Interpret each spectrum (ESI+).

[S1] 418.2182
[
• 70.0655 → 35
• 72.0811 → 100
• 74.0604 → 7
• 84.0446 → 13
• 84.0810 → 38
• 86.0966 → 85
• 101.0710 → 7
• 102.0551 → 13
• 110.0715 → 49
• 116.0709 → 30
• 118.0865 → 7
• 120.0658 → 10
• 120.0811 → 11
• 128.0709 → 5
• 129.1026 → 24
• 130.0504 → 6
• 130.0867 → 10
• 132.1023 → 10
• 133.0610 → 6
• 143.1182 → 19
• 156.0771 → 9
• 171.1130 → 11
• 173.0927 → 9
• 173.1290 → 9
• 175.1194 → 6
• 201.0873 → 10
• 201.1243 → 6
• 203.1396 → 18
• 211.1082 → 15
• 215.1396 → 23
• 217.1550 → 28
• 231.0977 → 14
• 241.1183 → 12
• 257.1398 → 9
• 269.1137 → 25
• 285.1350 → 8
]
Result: Losses from the precursor: C8H13NO5 to 215.1396. By mass alone: 173.1290 C8H17N2O2+, 173.0927 C7H13N2O3+, 171.1130 C8H15N2O2+, 156.0771 C6H10N3O2+, 143.1182 C7H15N2O+, 132.1023 C6H14NO2+, 130.0867 C6H12NO2+, 130.0504 C5H8NO3+, 129.1026 C6H13N2O+, 128.0709 C6H10NO2+, 120.0811 C8H10N+, 120.0658 C4H10NO3+, 118.0865 C5H12NO2+, 116.0709 C5H10NO2+, 110.0715 C5H8N3+, 102.0551 C4H8NO2+, 101.0710 C4H9N2O+, 86.0966 C5H12N+, 84.0810 C5H10N+, 84.0446 C4H6NO+, 74.0604 C3H8NO+, 72.0811 C4H10N+, 70.0655 C4H8N+. Possible markers: 110.0715 (histidine immonium), 86.0966 (leucine or isoleucine immonium), 84.0810 (lysine or pipecolate immonium). Candidate ion formulas, none certain: C18H32N3O8+, score 0.22. It comes off at 0.4 min.

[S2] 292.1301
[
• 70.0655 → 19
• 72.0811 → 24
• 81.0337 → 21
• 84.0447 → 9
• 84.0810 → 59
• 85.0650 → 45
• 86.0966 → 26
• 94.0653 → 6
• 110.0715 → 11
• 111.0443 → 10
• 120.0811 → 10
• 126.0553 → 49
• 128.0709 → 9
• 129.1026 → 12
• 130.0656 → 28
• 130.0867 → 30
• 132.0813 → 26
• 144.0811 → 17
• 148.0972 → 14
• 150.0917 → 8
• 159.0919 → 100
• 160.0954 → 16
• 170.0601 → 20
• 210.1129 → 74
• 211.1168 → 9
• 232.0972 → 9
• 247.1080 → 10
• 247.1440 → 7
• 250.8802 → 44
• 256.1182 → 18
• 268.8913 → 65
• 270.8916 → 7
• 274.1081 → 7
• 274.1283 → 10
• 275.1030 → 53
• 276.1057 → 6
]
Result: C14H18N3O4+; most likely C14H17N3O4 as [M+H]+. No structure assigned. Likely class: Carboxylic acids and derivatives. It comes off at 0.7 min.
Fragment ions: 275.1030 C14H15N2O4+; 247.1080 C13H15N2O3+; 232.0972 C13H14NO3+; 210.1129 C11H16NO3+; 170.0601 C11H8NO+; 159.0919 C10H11N2+; 150.0917 C9H12NO+; 148.0972 C6H14NO3+; 144.0811 C10H10N+; 132.0813 C9H10N+; 130.0867 C6H12NO2+; 130.0656 C9H8N+; 129.1026 C6H13N2O+; 128.0709 C6H10NO2+; 126.0553 C6H8NO2+; 120.0811 C8H10N+; 111.0443 C6H7O2+; 110.0715 C5H8N3+; 94.0653 C6H8N+; 86.0966 C5H12N+; 85.0650 C5H9O+; 84.0810 C5H10N+; 84.0447 C4H6NO+; 81.0337 C5H5O+; 72.0811 C4H10N+; 70.0655 C4H8N+
Structure candidates for C14H17N3O4 [M+H]+, most likely first: Trp-Ser, NC(Cc1c[nH]c2ccccc12)C(=O)NC(CO)C(=O)O 0.43; NC(CO)C(=O)NC(Cc1c[nH]c2ccccc12)C(=O)O 0.10; something else 0.47

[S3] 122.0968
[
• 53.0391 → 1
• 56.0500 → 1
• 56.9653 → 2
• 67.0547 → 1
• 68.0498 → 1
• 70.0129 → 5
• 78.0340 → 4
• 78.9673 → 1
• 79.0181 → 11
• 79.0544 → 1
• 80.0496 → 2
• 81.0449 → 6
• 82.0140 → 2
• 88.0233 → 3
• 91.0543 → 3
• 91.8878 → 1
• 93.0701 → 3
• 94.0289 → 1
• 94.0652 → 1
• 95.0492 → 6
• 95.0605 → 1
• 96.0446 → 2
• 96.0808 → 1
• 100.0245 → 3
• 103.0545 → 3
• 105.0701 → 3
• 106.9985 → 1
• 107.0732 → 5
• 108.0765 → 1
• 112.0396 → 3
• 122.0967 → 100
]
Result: Tentative composition C8H12N+. May be an in-source fragment. It comes off at 0.4 min.

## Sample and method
Sample origin: Homo sapiens
Mass spectrometer: Q Exactive
Run details: method: Q Exactive, C18 reverse phase, positive mode; material: feces; extract: methanol-water (1:1); treatment: omnivore diet; material form: aqueous
Study: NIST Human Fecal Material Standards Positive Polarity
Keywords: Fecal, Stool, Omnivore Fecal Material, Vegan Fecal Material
